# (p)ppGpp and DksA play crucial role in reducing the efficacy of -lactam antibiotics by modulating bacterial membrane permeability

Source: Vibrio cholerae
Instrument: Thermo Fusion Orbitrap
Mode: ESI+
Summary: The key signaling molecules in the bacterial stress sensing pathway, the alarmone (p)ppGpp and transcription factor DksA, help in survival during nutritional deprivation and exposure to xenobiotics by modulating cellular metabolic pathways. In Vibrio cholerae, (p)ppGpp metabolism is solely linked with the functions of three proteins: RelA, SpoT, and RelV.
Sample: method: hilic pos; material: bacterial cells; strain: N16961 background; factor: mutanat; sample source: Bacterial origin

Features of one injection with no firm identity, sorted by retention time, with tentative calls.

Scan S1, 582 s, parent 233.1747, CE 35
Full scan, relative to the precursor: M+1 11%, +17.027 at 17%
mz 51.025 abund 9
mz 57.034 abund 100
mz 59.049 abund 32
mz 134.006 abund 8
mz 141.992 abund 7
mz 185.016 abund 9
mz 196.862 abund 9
Tentative composition C12H25O4+. Confidence 0.87.
Peak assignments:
m/z 57.034 C3H5O+
m/z 59.049 C3H7O+
Chance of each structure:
Tetrapropylene glycol, CC(O)COC(C)COC(C)COC(C)CO as [M+H-H2O]+: 0.04
3-[3-(3-prop-2-enoxypropoxy)propoxy]propan-1-ol, C=CCOCCCOCCCOCCCO as [M+H]+: 0.03
CC=COC(C)COCC(C)OCC(C)O as [M+H]+ (in silico): 0.03
not listed: 0.90

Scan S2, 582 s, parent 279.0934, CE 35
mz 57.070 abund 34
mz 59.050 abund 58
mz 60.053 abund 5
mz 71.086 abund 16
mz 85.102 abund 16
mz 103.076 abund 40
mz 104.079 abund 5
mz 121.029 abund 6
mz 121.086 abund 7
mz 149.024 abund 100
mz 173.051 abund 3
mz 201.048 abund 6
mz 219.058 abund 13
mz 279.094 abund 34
Tentative composition C18H16OP+. The spectrum may be mixed.

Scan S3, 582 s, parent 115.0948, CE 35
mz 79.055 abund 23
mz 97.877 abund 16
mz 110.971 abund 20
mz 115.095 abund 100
Ion formula C6H12NO+; adduct and structure open. What was isolated is the M+1 isotope of that ion. The spectrum may be mixed.

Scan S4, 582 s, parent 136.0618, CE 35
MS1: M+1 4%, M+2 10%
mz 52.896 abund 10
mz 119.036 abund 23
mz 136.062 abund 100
Ion formula C5H6N5+; adduct and structure open. This scan alone may not settle the call. Confidence 0.98.
Peak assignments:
m/z 119.036 C5H3N4+ (NH3 lost)
m/z 136.062 C5H6N5+ (precursor)

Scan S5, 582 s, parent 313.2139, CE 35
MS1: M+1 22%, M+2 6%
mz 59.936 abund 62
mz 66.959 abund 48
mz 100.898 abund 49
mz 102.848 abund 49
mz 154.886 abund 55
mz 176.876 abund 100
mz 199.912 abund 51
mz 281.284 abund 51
Ion formula C16H34KO3+; adduct and structure open. This ion alone may not settle the call. Much of the strong signal is not assigned to this ion.

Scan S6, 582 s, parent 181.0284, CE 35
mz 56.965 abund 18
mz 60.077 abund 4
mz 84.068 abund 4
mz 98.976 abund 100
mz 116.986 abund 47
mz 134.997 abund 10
Likely inorganic or metal-containing ion. Confidence 0.80.

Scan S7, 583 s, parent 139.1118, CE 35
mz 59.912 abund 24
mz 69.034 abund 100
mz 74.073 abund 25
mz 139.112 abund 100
Likely formula C9H14O ([M+H]+, ion C9H15O+). Confidence 0.76.
Peak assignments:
m/z 69.034 C4H5O+ (C5H10 lost)
m/z 139.112 C9H15O+ (precursor)
Chance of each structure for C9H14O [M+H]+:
Isophorone, CC1=CC(=O)CC(C)(C)C1: 0.34
not listed: 0.66

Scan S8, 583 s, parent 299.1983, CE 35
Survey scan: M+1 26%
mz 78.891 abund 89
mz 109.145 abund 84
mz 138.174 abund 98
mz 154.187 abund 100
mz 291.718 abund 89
Ion formula C15H32KO3+; adduct and structure open. This ion alone may not settle the call. Much of the strong signal is not assigned to this ion.

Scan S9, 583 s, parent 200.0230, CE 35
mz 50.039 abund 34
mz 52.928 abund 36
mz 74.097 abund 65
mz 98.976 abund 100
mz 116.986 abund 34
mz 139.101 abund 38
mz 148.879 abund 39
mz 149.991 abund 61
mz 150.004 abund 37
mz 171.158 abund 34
Likely inorganic or metal-containing ion. This scan alone may not settle the call. Confidence 0.78.

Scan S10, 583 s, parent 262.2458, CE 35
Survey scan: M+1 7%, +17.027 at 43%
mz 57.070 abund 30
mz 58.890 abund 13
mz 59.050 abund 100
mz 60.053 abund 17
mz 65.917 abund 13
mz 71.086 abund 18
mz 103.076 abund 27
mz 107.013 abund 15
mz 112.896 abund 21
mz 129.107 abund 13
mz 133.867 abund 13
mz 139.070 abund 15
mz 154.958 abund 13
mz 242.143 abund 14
Likely formula C15H32O3 ([M+H]+, ion C15H33O3+). What was isolated is the M+1 isotope of that ion. Confidence 0.90.

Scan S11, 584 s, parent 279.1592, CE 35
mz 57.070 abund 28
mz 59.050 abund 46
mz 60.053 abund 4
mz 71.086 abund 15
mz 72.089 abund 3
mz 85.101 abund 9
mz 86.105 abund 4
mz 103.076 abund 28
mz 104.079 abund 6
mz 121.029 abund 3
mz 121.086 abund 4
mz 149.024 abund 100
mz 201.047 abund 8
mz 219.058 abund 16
Likely formula C16H22O4 ([M+H]+, ion C16H23O4+). Confidence 0.71. The spectrum may be mixed.
Peak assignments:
m/z 57.070 C4H9+
m/z 59.050 C3H7O+
m/z 71.086 C5H11+
m/z 85.101 C6H13+
m/z 103.076 C5H11O2+
m/z 149.024 C8H5O3+
Chance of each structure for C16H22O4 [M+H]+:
Octyl hydrogen phthalate, CCCCCCCCOC(=O)c1ccccc1C(=O)O: 0.18
Diisobutyl phthalate, CC(C)COC(=O)c1ccccc1C(=O)OCC(C)C: 0.08
Dibutyl phthalate, CCCCOC(=O)c1ccccc1C(=O)OCCCC: 0.06
not listed: 0.68

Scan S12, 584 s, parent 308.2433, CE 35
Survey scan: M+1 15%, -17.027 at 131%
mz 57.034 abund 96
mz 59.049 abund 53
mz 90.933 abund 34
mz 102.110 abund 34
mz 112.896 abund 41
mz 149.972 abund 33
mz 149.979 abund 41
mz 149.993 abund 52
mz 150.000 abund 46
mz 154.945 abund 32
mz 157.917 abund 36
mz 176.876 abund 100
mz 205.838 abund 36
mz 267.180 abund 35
Tentative composition C15H34NO5+. This ion alone may not settle the call. Much of the strong signal is not assigned to this ion.

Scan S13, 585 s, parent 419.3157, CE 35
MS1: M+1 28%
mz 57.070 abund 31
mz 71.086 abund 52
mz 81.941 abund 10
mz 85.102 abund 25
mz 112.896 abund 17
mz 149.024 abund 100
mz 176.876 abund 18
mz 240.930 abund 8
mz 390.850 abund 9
Formula candidates: C26H43O4+ (62% of fragment height). If C26H43O4+: fragments: 149.024 C8H5O3+, 85.102 C6H13+, 71.086 C5H11+, 57.070 C4H9+. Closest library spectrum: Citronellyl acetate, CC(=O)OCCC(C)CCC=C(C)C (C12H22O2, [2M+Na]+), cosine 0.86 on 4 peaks; too weak to name it.

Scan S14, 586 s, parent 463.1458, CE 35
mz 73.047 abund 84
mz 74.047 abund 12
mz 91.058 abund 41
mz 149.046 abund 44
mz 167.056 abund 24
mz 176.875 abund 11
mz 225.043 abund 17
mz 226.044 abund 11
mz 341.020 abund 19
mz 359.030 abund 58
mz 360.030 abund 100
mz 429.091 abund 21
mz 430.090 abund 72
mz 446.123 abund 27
Likely siloxane background ion. Confidence 0.95.

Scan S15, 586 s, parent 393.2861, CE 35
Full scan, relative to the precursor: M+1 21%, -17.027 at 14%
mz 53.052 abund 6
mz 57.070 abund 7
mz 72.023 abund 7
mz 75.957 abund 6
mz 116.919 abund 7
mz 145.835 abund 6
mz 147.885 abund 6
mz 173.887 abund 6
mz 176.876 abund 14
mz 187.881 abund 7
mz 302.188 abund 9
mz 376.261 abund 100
Ion formula C21H37N4O3+; adduct and structure open. This scan alone may not settle the call. Confidence 0.91.
Peak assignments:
m/z 57.070 C4H9+
m/z 376.261 C21H34N3O3+ (NH3 lost)

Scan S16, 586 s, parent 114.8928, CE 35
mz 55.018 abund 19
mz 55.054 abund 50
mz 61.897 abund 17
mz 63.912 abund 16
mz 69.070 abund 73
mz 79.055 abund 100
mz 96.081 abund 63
Formula: undetermined. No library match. The spectrum may be mixed.

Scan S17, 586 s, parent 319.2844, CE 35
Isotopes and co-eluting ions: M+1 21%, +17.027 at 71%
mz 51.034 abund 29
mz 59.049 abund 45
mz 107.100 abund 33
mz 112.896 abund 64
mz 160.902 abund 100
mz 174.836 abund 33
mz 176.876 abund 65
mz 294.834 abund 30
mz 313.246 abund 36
Tentative composition C18H39O4+. This ion alone may not settle the call. Much of the strong signal is not assigned to this ion.

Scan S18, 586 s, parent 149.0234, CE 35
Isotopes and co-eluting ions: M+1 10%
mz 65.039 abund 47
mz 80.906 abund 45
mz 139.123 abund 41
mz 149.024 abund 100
Ion formula C8H5O3+; adduct and structure open. Possibly formed in the source.

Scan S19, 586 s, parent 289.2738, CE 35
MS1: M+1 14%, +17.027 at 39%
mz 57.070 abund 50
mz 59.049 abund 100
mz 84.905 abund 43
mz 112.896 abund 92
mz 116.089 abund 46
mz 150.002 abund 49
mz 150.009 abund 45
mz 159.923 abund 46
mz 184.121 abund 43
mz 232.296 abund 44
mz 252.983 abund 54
Tentative composition C17H37O3+. This scan alone may not settle the call. Much of the strong signal is not assigned to this ion.

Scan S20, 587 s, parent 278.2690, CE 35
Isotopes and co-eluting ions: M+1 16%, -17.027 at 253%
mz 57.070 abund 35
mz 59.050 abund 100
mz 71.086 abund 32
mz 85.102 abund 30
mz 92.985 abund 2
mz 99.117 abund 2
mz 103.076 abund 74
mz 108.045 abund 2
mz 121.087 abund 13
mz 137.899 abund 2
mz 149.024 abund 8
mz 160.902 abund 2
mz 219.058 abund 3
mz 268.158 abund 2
Tentatively 1-[2-(2-methoxyethoxy)ethoxy]decane, CCCCCCCCCCOCCOCCOC or a related isomer (C15H32O3, [M+NH4]+). Confidence 0.52.
Peak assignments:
m/z 57.070 C4H9+
m/z 59.050 C3H7O+
m/z 71.086 C5H11+
m/z 85.102 C6H13+
m/z 103.076 C5H11O2+
m/z 121.087 C5H13O3+
Chance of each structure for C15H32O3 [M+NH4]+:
1-[2-(2-methoxyethoxy)ethoxy]decane, CCCCCCCCCCOCCOCCOC: 0.52
2-(1-decoxypropan-2-yloxy)ethanol, CCCCCCCCCCOCC(C)OCCO: 0.04
not listed: 0.44

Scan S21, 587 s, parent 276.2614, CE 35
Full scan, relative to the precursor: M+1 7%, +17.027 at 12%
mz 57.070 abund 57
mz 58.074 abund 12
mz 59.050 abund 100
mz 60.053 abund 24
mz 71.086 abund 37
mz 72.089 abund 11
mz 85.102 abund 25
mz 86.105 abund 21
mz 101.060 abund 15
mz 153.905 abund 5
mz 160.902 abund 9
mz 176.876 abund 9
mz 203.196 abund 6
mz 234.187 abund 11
Likely formula C16H34O3 ([M+H]+, ion C16H35O3+). What was isolated is the M+1 isotope of that ion. Confidence 0.91.

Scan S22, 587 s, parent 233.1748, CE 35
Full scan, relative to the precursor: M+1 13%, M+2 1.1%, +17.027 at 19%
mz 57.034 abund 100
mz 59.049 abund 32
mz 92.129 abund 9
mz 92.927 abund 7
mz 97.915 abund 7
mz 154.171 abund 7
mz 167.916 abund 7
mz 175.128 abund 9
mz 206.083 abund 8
Tentative composition C12H25O4+. Confidence 0.87.
Peak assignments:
m/z 57.034 C3H5O+
m/z 59.049 C3H7O+
Chance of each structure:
Tetrapropylene glycol, CC(O)COC(C)COC(C)COC(C)CO as [M+H-H2O]+: 0.05
CC=COC(C)COCC(C)OCC(C)O as [M+H]+ (in silico): 0.03
3-[3-(3-prop-2-enoxypropoxy)propoxy]propan-1-ol, C=CCOCCCOCCCOCCCO as [M+H]+: 0.03
not listed: 0.89

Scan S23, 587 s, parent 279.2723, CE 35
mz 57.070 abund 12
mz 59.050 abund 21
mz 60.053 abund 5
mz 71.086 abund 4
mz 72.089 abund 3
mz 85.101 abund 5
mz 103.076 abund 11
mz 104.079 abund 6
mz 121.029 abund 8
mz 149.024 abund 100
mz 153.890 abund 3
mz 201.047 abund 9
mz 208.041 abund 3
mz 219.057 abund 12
Ion formula C15H36NO3+; adduct and structure open. What was isolated is the M+1 isotope of that ion. The spectrum may be mixed.

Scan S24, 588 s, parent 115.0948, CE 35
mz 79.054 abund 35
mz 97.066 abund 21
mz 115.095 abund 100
Ion formula C6H12NO+; adduct and structure open. What was isolated is the M+1 isotope of that ion. Confidence 0.98. The spectrum may be mixed.

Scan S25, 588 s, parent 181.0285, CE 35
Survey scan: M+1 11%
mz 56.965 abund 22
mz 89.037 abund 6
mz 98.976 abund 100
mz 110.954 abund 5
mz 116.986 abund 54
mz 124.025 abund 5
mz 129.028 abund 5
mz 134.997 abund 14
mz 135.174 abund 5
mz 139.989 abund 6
Likely inorganic or metal-containing ion. Confidence 0.80.

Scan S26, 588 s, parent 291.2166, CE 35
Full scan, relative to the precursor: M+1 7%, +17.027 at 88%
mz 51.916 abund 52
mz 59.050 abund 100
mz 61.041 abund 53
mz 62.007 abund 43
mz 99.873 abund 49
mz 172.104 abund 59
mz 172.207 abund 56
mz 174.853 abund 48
Ion formula C15H31O5+; adduct and structure open. This scan alone may not settle the call. Much of the strong signal is not assigned to this ion.

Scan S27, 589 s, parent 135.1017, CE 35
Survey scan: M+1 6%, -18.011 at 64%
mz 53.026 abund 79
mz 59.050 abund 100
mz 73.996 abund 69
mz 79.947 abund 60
Likely formula C6H14O3 ([M+H]+, ion C6H15O3+). Much of the strong signal is not assigned to this ion.

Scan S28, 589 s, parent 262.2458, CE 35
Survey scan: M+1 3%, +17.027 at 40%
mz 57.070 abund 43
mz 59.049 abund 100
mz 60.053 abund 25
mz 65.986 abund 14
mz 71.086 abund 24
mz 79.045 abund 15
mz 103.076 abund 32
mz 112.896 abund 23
Likely formula C15H32O3 ([M+H]+, ion C15H33O3+). What was isolated is the M+1 isotope of that ion. Confidence 0.90.

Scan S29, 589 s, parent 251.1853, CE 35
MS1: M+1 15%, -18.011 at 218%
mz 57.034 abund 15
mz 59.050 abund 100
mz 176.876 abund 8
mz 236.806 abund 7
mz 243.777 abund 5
Tentatively Tetrapropylene glycol, CC(O)COC(C)COC(C)COC(C)CO (C12H26O5, [M+H]+). Likely class: Organooxygen compounds. Confidence 0.53.
Peak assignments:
m/z 57.034 C3H5O+
m/z 59.050 C3H7O+
Chance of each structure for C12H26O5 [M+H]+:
Tetrapropylene glycol, CC(O)COC(C)COC(C)COC(C)CO: 0.53
CC(O)COC(C)COCC(C)OCC(C)O: 0.06
1-[2-[2-(2-hydroxypropoxy)propoxy]propoxy]propan-2-ol, CC(O)COCC(C)OCC(C)OCC(C)O: 0.05
CC(O)COCC(C)OC(C)COCC(C)O: 0.05
3-[3-[3-(3-hydroxypropoxy)propoxy]propoxy]propan-1-ol, OCCCOCCCOCCCOCCCO: 0.05
not listed: 0.26
